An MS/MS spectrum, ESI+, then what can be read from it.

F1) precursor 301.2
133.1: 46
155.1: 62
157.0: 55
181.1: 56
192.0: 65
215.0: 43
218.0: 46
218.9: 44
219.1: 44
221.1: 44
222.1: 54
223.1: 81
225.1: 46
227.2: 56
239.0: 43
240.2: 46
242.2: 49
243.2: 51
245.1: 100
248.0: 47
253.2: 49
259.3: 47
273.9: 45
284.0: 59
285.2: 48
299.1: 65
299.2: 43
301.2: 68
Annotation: Best ion formula, uncertain: C20H29O2+. This scan alone may not settle the call. RT = 6.3 min

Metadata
Source: Cyanobacteria
Acquired on: maXis
Study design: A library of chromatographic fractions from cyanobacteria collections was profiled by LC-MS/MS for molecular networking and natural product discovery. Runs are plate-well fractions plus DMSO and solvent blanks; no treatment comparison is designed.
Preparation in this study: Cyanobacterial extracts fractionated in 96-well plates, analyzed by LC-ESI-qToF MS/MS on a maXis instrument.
Method: LC-ESI-qToF MS/MS, maXis
Data set: Cyanobacteria
